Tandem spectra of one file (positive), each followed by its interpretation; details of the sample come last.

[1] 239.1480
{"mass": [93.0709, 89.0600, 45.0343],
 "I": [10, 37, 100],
 "ann": ["", "C4H9O2+", "C2H5O+"]}
Best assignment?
[M+H]+ of C10H22O6; best candidate, uncertain: pentaethylene glycol, OCCOCCOCCOCCOCCO. Elutes at 573 s.
Ranked candidates for C10H22O6 [M+H]+: pentaethylene glycol, OCCOCCOCCOCCOCCO 0.65; not listed 0.35

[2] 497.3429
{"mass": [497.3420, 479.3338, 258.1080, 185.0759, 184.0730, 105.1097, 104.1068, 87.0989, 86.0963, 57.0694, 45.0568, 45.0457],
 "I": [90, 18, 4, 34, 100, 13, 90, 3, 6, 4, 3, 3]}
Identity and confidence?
Ion formula C24H51NO7P+; adduct and structure open. What was isolated is the M+1 isotope of that ion. Elutes at 563 s.

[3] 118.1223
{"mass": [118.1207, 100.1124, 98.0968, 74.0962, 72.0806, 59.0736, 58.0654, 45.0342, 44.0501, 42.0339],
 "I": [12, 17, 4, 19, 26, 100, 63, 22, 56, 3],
 "ann": ["", "C6H14N+ (H2O lost)", "", "C4H12N+ (C2H4O lost)", "C4H10N+ (C2H6O lost)", "", "C3H8N+ (C3H8O lost)", "C2H5O+ (C4H11N lost)", "C2H6N+ (C4H10O lost)", ""]}
Which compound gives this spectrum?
[M+H]+ of C6H15NO, probably N,N-Diethylethanolamine, CCN(CC)CCO. Class: Organonitrogen compounds. Elutes at 606 s.
Ranked candidates for C6H15NO [M+H]+: N,N-Diethylethanolamine, CCN(CC)CCO 0.80; not listed 0.20

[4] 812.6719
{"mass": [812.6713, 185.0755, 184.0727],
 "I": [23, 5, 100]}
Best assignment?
Likely the lipid SM 42:3;O2 (C47H91N2O6P, [M+H]+). What was isolated is the M+1 isotope of that ion. Elutes at 595 s.

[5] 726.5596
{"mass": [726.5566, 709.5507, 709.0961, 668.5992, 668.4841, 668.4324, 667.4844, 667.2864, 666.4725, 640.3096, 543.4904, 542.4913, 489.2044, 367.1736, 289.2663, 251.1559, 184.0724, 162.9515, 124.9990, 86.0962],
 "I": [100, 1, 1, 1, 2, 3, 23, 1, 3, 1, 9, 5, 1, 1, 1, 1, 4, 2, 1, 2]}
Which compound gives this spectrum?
Mass differences fit C3H9N to 667.4844. Fragments with one fitting formula: 86.0962 C5H12N+. Formula: undetermined. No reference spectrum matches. Elutes at 654 s.

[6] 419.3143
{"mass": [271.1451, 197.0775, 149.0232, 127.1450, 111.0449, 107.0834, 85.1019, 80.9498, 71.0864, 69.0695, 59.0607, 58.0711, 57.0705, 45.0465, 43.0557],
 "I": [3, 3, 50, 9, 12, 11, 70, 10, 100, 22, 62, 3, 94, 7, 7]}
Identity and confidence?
Fragments with one fitting formula: 85.1019 C6H13+, 71.0864 C5H11+, 69.0695 C5H9+, 59.0607 C2H7N2+, 57.0705 C4H9+. Formula: undetermined. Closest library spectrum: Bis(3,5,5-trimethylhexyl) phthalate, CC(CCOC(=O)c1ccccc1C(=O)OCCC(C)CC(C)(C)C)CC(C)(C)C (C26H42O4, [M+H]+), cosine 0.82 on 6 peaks; too weak to name it. Elutes at 550 s.

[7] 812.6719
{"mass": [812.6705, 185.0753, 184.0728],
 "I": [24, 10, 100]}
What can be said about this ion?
Likely the lipid SM 42:3;O2 (C47H91N2O6P, [M+H]+). What was isolated is the M+1 isotope of that ion. Elutes at 568 s.

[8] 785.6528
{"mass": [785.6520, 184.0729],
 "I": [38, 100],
 "ann": ["C45H90N2O6P+ (precursor)", "C5H15NO4P+"]}
Identity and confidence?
Likely the lipid SM 40:2;O2 (C45H89N2O6P, [M+H]+). Elutes at 605 s.

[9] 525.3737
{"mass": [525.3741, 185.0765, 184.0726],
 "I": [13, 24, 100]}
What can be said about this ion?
Ion formula C26H55NO7P+; adduct and structure open. What was isolated is the M+1 isotope of that ion. Elutes at 652 s.

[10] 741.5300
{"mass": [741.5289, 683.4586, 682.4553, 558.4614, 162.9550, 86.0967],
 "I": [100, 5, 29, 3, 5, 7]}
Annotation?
Mass differences fit C3H9N to 682.4553. Fragments with one fitting formula: 86.0967 C5H12N+. Often a marker: 86.0967 (leucine or isoleucine immonium); isomers are possible. Formula: undetermined. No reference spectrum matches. Elutes at 653 s.

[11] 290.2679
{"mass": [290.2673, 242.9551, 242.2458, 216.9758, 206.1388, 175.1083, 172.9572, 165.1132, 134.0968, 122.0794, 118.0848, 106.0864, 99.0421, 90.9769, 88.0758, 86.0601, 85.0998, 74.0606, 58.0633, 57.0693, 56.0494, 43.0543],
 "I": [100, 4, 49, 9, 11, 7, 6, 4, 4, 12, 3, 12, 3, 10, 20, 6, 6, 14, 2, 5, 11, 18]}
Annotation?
Ion formula probably C16H36NO3+. Elutes at 554 s.

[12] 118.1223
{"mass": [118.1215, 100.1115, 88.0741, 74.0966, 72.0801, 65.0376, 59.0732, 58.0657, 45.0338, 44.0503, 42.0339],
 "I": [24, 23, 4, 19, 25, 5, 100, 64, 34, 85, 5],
 "ann": ["C6H16NO+ (precursor)", "C6H14N+ (H2O lost)", "", "C4H12N+ (C2H4O lost)", "C4H10N+ (C2H6O lost)", "", "", "C3H8N+ (C3H8O lost)", "C2H5O+ (C4H11N lost)", "C2H6N+ (C4H10O lost)", "C2H4N+ (C4H12O lost)"]}
Which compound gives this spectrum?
[M+H]+ of C6H15NO, probably N,N-Diethylethanolamine, CCN(CC)CCO. Elutes at 558 s.
Ranked candidates for C6H15NO [M+H]+: N,N-Diethylethanolamine, CCN(CC)CCO 0.80; not listed 0.20

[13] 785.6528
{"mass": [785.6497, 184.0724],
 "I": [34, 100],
 "ann": ["C45H90N2O6P+ (precursor)", "C5H15NO4P+"]}
What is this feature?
Likely the lipid SM 40:2;O2 (C45H89N2O6P, [M+H]+). Elutes at 574 s.

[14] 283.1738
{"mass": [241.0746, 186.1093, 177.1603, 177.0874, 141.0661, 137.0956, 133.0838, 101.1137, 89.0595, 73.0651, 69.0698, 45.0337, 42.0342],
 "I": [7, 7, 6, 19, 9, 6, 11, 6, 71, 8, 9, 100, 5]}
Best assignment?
Fragments with one fitting formula: 89.0595 C4H9O2+, 73.0651 C4H9O+, 69.0698 C5H9+, 45.0337 C2H5O+. Often a marker: 89.0595 (polyethylene glycol unit); isomers are possible. Candidate ion formulas, none certain: C12H27O7+, score 0.43. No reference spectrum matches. Elutes at 548 s.

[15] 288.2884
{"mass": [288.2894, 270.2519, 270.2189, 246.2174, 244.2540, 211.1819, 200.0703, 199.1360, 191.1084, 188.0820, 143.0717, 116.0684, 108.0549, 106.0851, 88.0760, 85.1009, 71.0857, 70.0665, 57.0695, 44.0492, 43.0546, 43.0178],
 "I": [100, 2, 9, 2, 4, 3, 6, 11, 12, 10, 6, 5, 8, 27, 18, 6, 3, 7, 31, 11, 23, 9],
 "ann": ["C17H38NO2+ (precursor)", "", "", "", "", "", "", "", "", "", "", "", "", "C4H12NO2+", "C4H10NO+", "C6H13+", "C5H11+", "", "C4H9+", "C2H6N+", "C3H7+", "C2H3O+"]}
Identity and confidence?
Ion formula C17H38NO2+; adduct and structure open. Elutes at 563 s.
Ranked candidates for C17H34O2 [M+NH4]+: Methyl hexadecanoate, CCCCCCCCCCCCCCCC(=O)OC 0.29; FA 17:0, CCCCCCCCCCCCCCCCC(=O)O 0.07; not listed 0.64

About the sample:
Species: Homo sapiens
MS platform: 6545 Q-TOF LC/MS
Data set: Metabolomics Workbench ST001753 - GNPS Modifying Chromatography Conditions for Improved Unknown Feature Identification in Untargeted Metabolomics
Tags: GNPS
MassIVE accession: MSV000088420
